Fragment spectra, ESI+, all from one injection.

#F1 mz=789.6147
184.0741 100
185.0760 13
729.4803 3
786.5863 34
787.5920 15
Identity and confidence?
Probably PC 36:1, C44H86NO8P, as [M+H]+. What was isolated is the M+1 isotope of that ion. Estimated probability 0.76. Eluted at 12.5 min.

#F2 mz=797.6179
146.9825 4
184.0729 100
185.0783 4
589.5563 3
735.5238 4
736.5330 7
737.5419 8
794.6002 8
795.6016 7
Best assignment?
Ion formula probably C45H86N2O7P+. This ion alone may not settle the call. Estimated probability 0.54. Eluted at 12.3 min.

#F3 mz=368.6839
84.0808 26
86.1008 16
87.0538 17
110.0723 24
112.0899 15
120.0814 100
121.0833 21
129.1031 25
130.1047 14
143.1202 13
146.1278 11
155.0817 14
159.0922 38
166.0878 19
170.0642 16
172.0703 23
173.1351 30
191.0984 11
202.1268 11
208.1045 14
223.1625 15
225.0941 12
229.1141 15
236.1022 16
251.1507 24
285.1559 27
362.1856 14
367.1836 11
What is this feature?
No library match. No formula scored well. By mass alone: 159.0922 C10H11N2+, 155.0817 C7H11N2O2+, 84.0808 C5H10N+. Commonly read as 159.0922 (tryptophan immonium), 84.0808 (lysine or pipecolate immonium), though other structures fit. Eluted at 3.2 min.

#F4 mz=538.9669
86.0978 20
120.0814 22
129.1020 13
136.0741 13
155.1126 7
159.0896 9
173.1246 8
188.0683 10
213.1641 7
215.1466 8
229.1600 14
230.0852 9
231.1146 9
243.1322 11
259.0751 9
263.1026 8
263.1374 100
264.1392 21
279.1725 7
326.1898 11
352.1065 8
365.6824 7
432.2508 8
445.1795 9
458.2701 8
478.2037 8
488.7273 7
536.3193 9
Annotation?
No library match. No formula scored well. By mass alone: 129.1020 C6H13N2O+, 120.0814 C8H10N+. Commonly read as 120.0814 (phenylalanine immonium), though other structures fit. Eluted at 4.1 min.

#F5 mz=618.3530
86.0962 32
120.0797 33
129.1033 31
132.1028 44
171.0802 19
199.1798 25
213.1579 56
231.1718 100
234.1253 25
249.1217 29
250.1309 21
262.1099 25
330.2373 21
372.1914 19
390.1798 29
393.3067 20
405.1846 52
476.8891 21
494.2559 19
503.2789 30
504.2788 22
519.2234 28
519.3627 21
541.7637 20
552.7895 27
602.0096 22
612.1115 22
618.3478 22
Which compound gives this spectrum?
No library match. No formula scored well. By mass alone: 86.0962 C5H12N+. Commonly read as 86.0962 (leucine or isoleucine immonium), though other structures fit. Eluted at 5.3 min.

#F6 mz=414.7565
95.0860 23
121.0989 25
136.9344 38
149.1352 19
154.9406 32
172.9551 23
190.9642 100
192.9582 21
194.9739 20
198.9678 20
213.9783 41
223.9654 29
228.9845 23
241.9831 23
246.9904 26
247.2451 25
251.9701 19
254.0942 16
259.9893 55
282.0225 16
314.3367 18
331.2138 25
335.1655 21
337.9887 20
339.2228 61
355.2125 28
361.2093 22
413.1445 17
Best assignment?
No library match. No formula scored well. By mass alone: 95.0860 C7H11+. Eluted at 13.4 min.

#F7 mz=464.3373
119.0856 11 C9H11+
121.1006 15 C9H13+
131.0859 8 C10H11+
133.0999 16
145.1029 23
149.0962 57 C10H13O+
151.0987 8
163.1100 12
165.0903 17 C10H13O2+
175.9802 10
188.1033 18
190.1195 49
191.1079 64
191.1406 10
195.1195 8
208.1336 9 C12H18NO2+
209.1337 11
217.1933 9
232.1351 41
233.1330 15 C18H17+
235.1140 8
250.1439 100 C14H20NO3+
251.1466 22
265.1716 8
278.1398 10
306.2069 33 C18H28NO3+
352.2131 16 C19H30NO5+
464.3393 12 C27H46NO5+ (precursor)
Annotation?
Ion formula probably C27H46NO5+. Estimated probability 0.81. Eluted at 9.1 min.

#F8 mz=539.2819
91.0561 7
93.0675 10
95.0867 8
104.1061 8
135.0767 8
157.0803 7
165.0916 70 C10H13O2+
176.0448 9
183.1016 42 C10H15O3+
200.0155 7
212.0591 8
225.1118 100 C12H17O4+
227.1186 8
243.1214 21 C12H19O5+
256.2628 8
282.2890 11
285.1317 8
302.3015 8
321.2198 8 C23H29O+
353.1910 9
476.2040 7
478.3278 9
479.2577 20
491.1590 8
504.5158 7
522.5157 10
522.5549 8
539.2853 46 C26H44NaO10+ (precursor)
What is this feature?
Ion formula probably C26H44NaO10+. Estimated probability 0.59. Eluted at 7.4 min.

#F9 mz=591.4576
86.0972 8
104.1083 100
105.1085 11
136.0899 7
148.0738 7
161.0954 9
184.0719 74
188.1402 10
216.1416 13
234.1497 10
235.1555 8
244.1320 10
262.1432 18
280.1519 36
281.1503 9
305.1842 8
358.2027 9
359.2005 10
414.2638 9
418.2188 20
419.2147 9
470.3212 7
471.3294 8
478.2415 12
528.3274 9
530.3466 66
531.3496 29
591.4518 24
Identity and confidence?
Ion formula probably C32H65NO6P+. What was isolated is the M+1 isotope of that ion. Eluted at 8.8 min.

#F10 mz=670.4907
123.0865 6
124.9991 6 C2H6O4P+
184.0738 100
184.1140 6
185.1149 5
222.1158 6
227.1270 9
250.1409 28
251.1438 10
261.1169 7
267.1556 5
284.1459 7
294.1458 10
297.2135 6
299.1483 8
306.2062 8 C18H28NO3+
308.1448 8
312.1355 9 C15H23NO4P+
335.2163 6
343.1653 6
382.2262 19
391.2870 12
480.3336 9
498.3459 9 C26H49N3O4P+
586.4487 5
610.4766 18
611.4593 9
668.4897 18
What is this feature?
A weak lead: SM 31:5;O2, C36H65N2O6P, [M+NH4]+. Estimated probability 0.58. Eluted at 10.3 min.

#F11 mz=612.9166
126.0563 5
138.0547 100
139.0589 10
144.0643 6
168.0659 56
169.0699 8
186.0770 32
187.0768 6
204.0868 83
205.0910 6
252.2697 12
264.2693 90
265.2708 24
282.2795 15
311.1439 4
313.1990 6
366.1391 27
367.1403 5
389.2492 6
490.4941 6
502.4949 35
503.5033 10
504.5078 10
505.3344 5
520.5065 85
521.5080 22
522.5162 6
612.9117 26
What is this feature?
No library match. No formula scored well. By mass alone: 168.0659 C8H10NO3+, 138.0547 C7H8NO2+. Eluted at 8.4 min.

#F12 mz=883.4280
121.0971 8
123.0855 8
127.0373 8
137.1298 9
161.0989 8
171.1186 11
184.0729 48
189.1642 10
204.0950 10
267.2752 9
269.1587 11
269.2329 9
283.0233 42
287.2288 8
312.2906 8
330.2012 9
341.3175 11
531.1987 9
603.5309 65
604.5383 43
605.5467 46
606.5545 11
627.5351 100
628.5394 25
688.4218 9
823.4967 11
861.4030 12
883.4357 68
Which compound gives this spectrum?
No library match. No formula scored well. By mass alone: 121.0971 C4H13N2O2+. Eluted at 7.8 min.

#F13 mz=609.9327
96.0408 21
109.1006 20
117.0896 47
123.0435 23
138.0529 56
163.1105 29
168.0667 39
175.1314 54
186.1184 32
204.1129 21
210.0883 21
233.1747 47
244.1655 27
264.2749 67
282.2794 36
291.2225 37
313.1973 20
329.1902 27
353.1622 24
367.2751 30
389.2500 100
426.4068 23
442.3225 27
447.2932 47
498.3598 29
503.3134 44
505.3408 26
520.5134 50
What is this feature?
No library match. No formula scored well. By mass alone: 109.1006 C8H13+. Eluted at 8.4 min.

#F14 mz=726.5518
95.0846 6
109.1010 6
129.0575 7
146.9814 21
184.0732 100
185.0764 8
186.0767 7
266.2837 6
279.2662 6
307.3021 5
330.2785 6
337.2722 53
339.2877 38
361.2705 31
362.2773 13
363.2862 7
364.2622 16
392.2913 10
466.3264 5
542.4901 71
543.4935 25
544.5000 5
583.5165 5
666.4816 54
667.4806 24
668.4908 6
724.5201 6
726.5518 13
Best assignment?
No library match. No formula scored well. Losses from the precursor: C3H9N to 667.4806. By mass alone: 109.1010 C8H13+. Eluted at 10.1 min.

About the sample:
Sample origin: Homo sapiens
Mass spectrometer: maXis
Clinical group: cystic fibrosis
Method: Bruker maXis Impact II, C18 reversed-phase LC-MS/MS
Extract: ethyl acetate and methanol
Material: sputum
Project: Longitudinal CF Sputum Samples
